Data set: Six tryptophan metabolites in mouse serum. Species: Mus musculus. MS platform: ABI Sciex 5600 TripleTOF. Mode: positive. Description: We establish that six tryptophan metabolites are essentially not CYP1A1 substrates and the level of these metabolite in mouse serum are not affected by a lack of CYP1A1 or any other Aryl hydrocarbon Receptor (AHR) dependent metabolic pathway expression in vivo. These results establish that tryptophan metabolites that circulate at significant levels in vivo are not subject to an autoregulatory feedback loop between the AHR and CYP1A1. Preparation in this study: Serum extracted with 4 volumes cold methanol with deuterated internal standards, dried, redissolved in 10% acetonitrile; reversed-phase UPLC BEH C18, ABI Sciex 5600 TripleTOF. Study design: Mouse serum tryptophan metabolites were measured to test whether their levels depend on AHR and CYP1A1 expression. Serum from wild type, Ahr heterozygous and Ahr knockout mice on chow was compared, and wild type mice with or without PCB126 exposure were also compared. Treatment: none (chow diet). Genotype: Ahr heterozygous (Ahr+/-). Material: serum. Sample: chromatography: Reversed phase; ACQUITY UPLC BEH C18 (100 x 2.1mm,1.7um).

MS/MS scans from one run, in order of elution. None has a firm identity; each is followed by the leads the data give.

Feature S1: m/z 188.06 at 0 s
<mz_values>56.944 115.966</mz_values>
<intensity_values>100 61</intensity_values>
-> Reads as inorganic or metal-containing ion. This scan alone may not settle the call.

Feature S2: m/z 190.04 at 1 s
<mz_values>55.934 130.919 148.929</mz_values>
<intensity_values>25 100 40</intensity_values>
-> Reads as inorganic or metal-containing ion. This scan alone may not settle the call.

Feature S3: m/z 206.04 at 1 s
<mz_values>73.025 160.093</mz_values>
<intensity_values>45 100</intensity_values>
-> Reads as inorganic or metal-containing ion. This scan alone may not settle the call.

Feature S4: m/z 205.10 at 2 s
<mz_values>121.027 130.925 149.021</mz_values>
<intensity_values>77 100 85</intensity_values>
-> Reads as inorganic or metal-containing ion. This scan alone may not settle the call.

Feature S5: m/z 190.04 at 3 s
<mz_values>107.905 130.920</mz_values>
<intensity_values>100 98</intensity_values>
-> Reads as inorganic or metal-containing ion. This scan alone may not settle the call.

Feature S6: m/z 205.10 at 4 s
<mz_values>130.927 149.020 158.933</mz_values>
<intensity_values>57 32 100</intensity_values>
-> Reads as inorganic or metal-containing ion. This scan alone may not settle the call.

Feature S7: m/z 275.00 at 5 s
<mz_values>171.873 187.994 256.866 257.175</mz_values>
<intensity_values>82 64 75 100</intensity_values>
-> Reads as inorganic or metal-containing ion. This scan alone may not settle the call.

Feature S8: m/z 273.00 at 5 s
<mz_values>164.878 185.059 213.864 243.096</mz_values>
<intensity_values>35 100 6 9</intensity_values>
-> Reads as inorganic or metal-containing ion. This scan alone may not settle the call.

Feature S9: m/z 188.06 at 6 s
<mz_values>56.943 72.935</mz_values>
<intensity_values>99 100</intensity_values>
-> Reads as inorganic or metal-containing ion. This scan alone may not settle the call.

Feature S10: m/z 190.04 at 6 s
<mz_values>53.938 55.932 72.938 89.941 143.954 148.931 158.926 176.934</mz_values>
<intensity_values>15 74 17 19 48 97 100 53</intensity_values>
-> Reads as inorganic or metal-containing ion. This scan alone may not settle the call.

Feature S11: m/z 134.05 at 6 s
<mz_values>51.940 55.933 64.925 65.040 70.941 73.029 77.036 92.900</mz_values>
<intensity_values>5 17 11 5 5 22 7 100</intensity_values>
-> Reads as inorganic or metal-containing ion.

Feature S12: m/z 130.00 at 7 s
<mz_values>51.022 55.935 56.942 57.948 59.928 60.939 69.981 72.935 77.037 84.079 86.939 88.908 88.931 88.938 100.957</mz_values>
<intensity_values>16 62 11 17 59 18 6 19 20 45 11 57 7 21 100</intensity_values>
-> Reads as inorganic or metal-containing ion.

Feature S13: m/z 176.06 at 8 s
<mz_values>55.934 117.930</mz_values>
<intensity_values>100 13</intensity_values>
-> Reads as inorganic or metal-containing ion. This scan alone may not settle the call.

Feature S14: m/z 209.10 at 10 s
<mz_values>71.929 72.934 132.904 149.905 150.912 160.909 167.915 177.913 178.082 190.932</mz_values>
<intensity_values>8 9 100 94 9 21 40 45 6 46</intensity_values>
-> Reads as inorganic or metal-containing ion.

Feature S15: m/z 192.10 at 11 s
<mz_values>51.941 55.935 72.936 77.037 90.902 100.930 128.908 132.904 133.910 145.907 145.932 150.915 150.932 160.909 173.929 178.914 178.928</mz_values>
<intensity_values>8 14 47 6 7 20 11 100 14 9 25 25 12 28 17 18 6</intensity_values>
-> Reads as inorganic or metal-containing ion.
